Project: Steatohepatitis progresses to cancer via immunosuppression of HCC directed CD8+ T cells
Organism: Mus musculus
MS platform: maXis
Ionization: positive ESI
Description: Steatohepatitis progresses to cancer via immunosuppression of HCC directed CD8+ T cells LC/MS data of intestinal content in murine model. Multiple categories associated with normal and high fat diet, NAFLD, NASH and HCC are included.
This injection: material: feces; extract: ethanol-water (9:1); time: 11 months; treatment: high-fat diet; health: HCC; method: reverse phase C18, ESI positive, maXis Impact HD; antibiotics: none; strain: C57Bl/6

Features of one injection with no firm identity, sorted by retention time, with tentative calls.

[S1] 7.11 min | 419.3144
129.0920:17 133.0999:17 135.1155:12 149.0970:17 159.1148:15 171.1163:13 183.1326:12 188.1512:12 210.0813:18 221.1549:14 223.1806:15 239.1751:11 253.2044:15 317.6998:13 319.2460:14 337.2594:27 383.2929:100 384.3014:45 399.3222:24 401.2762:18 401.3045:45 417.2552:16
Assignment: Ion formula C26H43O4+; adduct and structure open.

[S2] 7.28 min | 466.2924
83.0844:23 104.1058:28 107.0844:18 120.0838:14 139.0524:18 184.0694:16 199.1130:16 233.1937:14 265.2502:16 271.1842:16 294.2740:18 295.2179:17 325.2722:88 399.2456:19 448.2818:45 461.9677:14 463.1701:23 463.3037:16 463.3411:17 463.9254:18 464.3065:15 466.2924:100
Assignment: Best ion formula, uncertain: C22H45NO7P+.

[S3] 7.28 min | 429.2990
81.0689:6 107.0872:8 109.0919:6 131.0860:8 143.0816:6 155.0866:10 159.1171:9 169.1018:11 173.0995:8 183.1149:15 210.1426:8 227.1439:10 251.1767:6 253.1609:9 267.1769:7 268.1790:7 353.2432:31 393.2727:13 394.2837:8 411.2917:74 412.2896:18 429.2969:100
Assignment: By mass alone: 159.1171 C12H15+, 143.0816 C6H11N2O2+, 131.0860 C10H11+.

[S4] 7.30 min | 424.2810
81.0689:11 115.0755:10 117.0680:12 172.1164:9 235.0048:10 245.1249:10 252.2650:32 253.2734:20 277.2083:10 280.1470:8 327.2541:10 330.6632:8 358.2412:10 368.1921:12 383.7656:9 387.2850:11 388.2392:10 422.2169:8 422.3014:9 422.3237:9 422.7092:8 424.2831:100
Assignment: Best ion formula, uncertain: C20H43NO6P+. This scan alone may not settle the call.

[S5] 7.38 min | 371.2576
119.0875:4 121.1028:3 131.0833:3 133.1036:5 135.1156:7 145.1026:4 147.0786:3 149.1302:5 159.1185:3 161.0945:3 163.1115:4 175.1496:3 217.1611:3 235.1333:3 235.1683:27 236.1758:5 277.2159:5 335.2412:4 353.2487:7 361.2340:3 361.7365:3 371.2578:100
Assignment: Ion formula C24H35O3+; adduct and structure open. This scan alone may not settle the call.

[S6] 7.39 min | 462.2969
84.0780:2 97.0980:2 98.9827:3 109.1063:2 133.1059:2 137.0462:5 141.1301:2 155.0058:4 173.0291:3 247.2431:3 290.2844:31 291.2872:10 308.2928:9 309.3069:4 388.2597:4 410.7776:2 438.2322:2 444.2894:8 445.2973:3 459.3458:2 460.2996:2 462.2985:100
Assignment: Tentatively the lipid LPE O-18:3 (C23H44NO6P, [M+H]+). This scan alone may not settle the call. (p = 0.54).
Peak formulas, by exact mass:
  137.0462: C7H7NO2+•
  290.2844: C20H36N+
  388.2597: C20H39NO4P+ loss of C3H6O2
  462.2985: precursor

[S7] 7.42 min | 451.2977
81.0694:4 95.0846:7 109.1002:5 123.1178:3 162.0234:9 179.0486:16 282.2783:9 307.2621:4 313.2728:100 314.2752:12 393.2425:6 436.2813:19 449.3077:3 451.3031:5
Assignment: Best ion formula, uncertain: C25H43N2O3S+. This scan alone may not settle the call. (p = 0.79).
Peak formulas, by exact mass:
  81.0694: C6H9+
  95.0846: C7H11+
  109.1002: C8H13+
  282.2783: C18H36NO+
  313.2728: C19H37O3+
  451.3031: precursor
Candidates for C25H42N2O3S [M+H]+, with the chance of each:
  S-[(2E,6E,10E)-geranylgeranyl]-cysteinylglycine, CC(C)=CCCC(C)=CCCC(C)=CCCC(C)=CCSCC(N)C(=O)NCC(=O)O, p=22%
  not listed, p=78%

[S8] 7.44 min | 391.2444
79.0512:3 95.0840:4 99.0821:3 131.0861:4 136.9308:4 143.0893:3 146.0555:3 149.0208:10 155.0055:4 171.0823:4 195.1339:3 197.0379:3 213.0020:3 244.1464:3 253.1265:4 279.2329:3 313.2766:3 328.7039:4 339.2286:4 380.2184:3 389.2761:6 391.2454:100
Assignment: [M+Na]+ of C21H36O5; best candidate, uncertain: Carboprost, CCCCCC(C)(O)C=CC1C(O)CC(O)C1CC=CCCCC(=O)O.

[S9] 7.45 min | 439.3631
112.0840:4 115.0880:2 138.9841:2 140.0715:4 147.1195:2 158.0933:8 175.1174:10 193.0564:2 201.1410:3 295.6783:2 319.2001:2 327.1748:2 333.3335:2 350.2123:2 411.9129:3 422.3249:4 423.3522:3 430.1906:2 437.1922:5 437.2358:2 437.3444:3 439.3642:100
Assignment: Ion formula C24H47N4O3+; adduct and structure open. This scan alone may not settle the call.

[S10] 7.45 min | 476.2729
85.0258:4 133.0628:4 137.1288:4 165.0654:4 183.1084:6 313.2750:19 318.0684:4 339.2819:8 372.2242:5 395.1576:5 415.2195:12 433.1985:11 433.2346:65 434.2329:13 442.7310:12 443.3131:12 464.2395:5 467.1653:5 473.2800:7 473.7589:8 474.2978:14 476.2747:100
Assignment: Best ion formula, uncertain: C21H44NNaO7P+.

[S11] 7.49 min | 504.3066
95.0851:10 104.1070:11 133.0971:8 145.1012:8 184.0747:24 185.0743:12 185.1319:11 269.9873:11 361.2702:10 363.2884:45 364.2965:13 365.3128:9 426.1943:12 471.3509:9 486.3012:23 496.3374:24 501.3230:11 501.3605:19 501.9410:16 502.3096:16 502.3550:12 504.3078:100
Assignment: Ion formula C25H47NO7P+; adduct and structure open. This scan alone may not settle the call.

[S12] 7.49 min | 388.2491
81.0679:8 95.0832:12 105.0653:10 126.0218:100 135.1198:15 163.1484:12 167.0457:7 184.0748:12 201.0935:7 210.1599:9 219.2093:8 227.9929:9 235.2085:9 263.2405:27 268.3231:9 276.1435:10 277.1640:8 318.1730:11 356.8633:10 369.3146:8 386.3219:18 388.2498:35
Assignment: By mass alone: 163.1484 C12H19+, 105.0653 C3H9N2O2+.

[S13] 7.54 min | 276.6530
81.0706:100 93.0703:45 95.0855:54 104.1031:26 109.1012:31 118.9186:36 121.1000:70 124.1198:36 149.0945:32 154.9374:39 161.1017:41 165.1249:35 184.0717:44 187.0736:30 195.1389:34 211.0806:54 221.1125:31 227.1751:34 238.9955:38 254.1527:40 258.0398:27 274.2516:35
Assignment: No annotation.

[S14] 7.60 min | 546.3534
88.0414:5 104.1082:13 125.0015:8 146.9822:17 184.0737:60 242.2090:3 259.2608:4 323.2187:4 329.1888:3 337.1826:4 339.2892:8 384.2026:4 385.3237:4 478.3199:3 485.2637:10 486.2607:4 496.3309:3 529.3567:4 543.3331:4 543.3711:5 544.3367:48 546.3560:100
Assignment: Best ion formula, uncertain: C28H53NO7P+.

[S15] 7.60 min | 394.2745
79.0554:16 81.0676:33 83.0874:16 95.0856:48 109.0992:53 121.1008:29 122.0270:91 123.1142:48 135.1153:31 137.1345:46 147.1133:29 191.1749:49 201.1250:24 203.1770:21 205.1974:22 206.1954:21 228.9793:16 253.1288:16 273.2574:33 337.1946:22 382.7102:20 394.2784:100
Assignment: By mass alone: 147.1133 C6H15N2O2+, 121.1008 C9H13+, 95.0856 C7H11+.
